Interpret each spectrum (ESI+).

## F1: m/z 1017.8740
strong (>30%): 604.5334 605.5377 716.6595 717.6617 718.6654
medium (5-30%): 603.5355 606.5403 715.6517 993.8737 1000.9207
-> Best ion formula, uncertain: C65H118NaO6+. Another ion of the same compound would help confirm this. RT 696 s.

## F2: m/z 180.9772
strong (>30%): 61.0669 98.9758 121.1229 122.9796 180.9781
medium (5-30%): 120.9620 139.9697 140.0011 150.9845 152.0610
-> No confident match or formula. RT 863 s.

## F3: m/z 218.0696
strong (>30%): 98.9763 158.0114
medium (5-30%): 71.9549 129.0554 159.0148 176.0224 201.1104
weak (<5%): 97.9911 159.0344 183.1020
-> Reads as calcium adduct ion (CaC7H16NO4+). RT 710 s.

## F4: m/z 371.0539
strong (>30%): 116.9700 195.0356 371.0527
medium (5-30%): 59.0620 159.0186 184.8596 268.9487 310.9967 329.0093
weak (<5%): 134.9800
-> Reads as metal adduct ion. RT 715 s.

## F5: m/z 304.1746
strong (>30%): 113.0605 [C6H9O2+]
medium (5-30%): 69.0353 287.1495 [C14H23O6+ loss of NH3] 304.1755 [precursor]
weak (<5%): 183.9536 262.9817
-> [M+NH4]+ of C14H22O6; a weak lead is C=C(C)C(=O)OCCOCCOCCOC(=O)C(=C)C or something close to it. Likely class: Carboxylic acids and derivatives. RT 1042 s.
Ranked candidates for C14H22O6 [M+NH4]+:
47% C=C(C)C(=O)OCCOCCOCCOC(=O)C(=C)C
53% none of these

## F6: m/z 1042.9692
strong (>30%): 1042.9705 [precursor]
medium (5-30%): 603.5332 [C39H71O4+] 631.5639 [C41H75O4+] 715.6567 [C47H87O4+] 717.6710 743.6885 [C49H91O4+]
weak (<5%): 629.5499 [C41H73O4+] 657.5834 [C43H77O4+] 689.6419 [C45H85O4+] 1025.9423 [C67H125O6+ loss of NH3]
-> Best ion formula, uncertain: C67H128NO6+. RT 716 s.

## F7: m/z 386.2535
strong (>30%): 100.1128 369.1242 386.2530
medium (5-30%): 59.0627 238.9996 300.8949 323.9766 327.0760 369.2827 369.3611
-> Fragments with one fitting formula: 100.1128 C6H14N+. RT 925 s.

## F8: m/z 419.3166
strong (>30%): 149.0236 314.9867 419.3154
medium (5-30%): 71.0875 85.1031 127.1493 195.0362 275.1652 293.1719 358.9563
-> Best ion formula, uncertain: C26H43O4+. A better scan would help confirm this. RT 831 s.

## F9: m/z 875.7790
strong (>30%): 576.5045 875.7866
medium (5-30%): 575.4982 603.5292 604.5385
weak (<5%): 577.5149 578.5213 602.5199 812.5219 858.7635
-> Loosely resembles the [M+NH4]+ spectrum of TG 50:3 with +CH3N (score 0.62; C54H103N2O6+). RT 842 s.

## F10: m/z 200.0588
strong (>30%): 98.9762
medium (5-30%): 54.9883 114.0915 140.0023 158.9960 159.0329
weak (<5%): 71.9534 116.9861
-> Reads as calcium adduct ion (CaC7H14NO3+). RT 864 s.

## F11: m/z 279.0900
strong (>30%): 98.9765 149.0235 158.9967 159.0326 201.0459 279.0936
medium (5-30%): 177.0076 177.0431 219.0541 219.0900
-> Reads as metal adduct ion. RT 828 s.

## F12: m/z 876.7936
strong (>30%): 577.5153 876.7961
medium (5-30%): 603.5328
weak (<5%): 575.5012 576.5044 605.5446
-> Best ion formula, uncertain: C55H104NO6+. The selected precursor is its M+2 isotope peak. RT 855 s.

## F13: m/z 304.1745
strong (>30%): 113.0603 [C6H9O2+]
medium (5-30%): 69.0355 287.1486 [C14H23O6+ loss of NH3] 304.1761 [precursor]
weak (<5%): 183.9525 262.9810
-> [M+NH4]+ of C14H22O6; a weak lead is C=C(C)C(=O)OCCOCCOCCOC(=O)C(=C)C or something close to it. Likely class: Carboxylic acids and derivatives. RT 887 s.
Ranked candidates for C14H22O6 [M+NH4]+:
47% C=C(C)C(=O)OCCOCCOCCOC(=O)C(=C)C
53% none of these

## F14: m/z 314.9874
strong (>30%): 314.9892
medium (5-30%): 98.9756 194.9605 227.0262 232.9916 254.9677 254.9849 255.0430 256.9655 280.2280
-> Reads as metal adduct ion. RT 1027 s.

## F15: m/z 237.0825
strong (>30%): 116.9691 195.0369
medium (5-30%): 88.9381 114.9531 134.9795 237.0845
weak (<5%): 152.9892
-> Reads as calcium adduct ion (CaC8H21O3S+). RT 697 s.

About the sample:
Source: Homo sapiens
Strain: Huh-7
Material: cultured liver cells
Method: positive mode QTOF
Project: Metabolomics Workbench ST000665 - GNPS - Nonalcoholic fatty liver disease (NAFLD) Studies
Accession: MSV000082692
